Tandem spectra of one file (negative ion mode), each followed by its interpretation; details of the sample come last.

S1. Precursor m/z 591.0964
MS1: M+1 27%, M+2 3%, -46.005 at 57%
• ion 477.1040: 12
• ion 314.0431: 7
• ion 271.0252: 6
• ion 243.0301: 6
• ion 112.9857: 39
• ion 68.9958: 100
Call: Best ion formula, uncertain: C24H22F3O14-. This ion alone may not settle the call. RT 6.2 min. Energy setting: 60.
Peak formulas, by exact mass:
68.9958: CF3-
112.9857: C2F3O2-
243.0301: C13H7O5-

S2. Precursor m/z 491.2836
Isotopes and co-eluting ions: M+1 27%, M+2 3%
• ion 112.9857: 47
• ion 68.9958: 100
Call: Best ion formula, uncertain: C22H44NaO10-. This ion alone may not settle the call. RT 6.7 min. Energy setting: 60.
Peak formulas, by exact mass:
68.9958: CH2NaO2-
112.9857: C2H2NaO4-

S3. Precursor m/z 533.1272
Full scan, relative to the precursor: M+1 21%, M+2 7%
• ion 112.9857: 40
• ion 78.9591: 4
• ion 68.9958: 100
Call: Likely formula C21H24O9 ([M+CF3COO]-, ion C23H24F3O11-). Likely class: Organooxygen compounds. This ion alone may not settle the call. RT 6.0 min. Energy setting: 60.
Peak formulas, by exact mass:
68.9958: CF3-
112.9857: C2F3O2-

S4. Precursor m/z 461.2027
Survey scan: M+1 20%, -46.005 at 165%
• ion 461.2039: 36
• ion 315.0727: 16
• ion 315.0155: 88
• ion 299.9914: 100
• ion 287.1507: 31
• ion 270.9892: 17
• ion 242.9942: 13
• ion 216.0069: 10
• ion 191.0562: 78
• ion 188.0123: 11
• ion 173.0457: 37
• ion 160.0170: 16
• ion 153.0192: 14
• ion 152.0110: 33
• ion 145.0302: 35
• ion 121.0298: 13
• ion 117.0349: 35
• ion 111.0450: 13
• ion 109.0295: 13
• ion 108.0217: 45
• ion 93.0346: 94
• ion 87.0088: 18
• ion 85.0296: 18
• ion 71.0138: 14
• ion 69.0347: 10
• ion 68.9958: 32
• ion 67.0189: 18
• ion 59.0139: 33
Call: Ion formula C21H33O11-; adduct and structure open. This ion alone may not settle the call. RT 6.3 min. Energy setting: 60.
Peak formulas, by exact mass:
59.0139: C2H3O2-
67.0189: C4H3O-
69.0347: C4H5O-
71.0138: C3H3O2-
85.0296: C4H5O2-
87.0088: C3H3O3-
93.0346: C6H5O-
108.0217: C6H4O2-•
109.0295: C6H5O2-
111.0450: C6H7O2-
117.0349: C8H5O-
121.0298: C7H5O2-
145.0302: C9H5O2-
152.0110: C7H4O4-•
153.0192: C7H5O4-
173.0457: C7H9O5-
191.0562: C7H11O6-
287.1507: C14H23O6-
315.0727: C13H15O9-
461.2039: C21H33O11- precursor

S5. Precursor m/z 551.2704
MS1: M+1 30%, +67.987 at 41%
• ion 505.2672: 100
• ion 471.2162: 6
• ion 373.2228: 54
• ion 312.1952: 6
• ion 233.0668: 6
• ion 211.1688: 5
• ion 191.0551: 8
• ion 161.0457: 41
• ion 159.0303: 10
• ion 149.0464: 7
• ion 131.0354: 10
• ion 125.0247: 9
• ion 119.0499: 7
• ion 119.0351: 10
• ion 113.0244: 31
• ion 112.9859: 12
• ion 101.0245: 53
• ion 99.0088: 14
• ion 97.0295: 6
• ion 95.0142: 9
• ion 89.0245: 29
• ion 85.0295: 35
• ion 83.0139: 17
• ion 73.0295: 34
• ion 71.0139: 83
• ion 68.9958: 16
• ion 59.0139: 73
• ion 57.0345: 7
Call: Ion formula C25H43O13-; adduct and structure open. RT 6.5 min. Energy setting: 60.
Peak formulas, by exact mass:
57.0345: C3H5O-
59.0139: C2H3O2-
71.0139: C3H3O2-
73.0295: C3H5O2-
83.0139: C4H3O2-
85.0295: C4H5O2-
89.0245: C3H5O3-
95.0142: C5H3O2-
97.0295: C5H5O2-
99.0088: C4H3O3-
101.0245: C4H5O3-
113.0244: C5H5O3-
119.0351: C4H7O4-
119.0499: C8H7O-
125.0247: C6H5O3-
131.0354: C5H7O4-
149.0464: C5H9O5-
159.0303: C6H7O5-
161.0457: C6H9O5-
233.0668: C9H13O7-
373.2228: C19H33O7-

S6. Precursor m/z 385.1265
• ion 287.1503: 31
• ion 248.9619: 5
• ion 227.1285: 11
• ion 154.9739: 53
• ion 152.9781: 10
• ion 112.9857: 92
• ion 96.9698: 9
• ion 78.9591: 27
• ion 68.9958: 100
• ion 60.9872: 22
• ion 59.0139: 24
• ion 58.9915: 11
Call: Precursor loses H3PO4 to 287.1503. Fragments with one fitting formula: 59.0139 C2H3O2-. The spectrum may be mixed. RT 6.5 min. Energy setting: 60.

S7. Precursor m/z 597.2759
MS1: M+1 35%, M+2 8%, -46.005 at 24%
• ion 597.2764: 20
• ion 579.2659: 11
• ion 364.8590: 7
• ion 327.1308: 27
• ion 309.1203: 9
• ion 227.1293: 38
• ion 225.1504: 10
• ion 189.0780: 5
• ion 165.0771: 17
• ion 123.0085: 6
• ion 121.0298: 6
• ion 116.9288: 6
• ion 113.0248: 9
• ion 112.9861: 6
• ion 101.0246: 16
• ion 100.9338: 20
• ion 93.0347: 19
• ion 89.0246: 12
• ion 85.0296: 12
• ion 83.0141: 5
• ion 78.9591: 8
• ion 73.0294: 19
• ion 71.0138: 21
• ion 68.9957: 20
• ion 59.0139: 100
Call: Best ion formula, uncertain: C26H45O15-. RT 6.0 min. Energy setting: 60.
Peak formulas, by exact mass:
59.0139: C2H3O2-
71.0138: C3H3O2-
73.0294: C3H5O2-
83.0141: C4H3O2-
85.0296: C4H5O2-
89.0246: C3H5O3-
93.0347: C6H5O-
101.0246: C4H5O3-
113.0248: C5H5O3-
121.0298: C7H5O2-
165.0771: C6H13O5-
225.1504: C13H21O3-
227.1293: C12H19O4-
327.1308: C12H23O10-
579.2659: C26H43O14- loss of H2O
597.2764: C26H45O15- precursor

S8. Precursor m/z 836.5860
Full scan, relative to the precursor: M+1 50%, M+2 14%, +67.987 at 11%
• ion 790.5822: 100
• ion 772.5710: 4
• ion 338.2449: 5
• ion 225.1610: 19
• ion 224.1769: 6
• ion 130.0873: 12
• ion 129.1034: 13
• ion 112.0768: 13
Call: Precursor loses CH2O2 to 790.5822. Fragments with one fitting formula: 130.0873 C6H12NO2-, 129.1034 C6H13N2O-, 112.0768 C6H10NO-. RT 6.7 min. Energy setting: 60.

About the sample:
Acquired on: Thermo Q Exactive Orbitrap
Sample metadata: run type: pooled QC; method: negative mode; chromatography: Reversed phase; ACQUITY UPLC BEH C18 (100 x 2.1mm,1.7um); material: Plant
Title: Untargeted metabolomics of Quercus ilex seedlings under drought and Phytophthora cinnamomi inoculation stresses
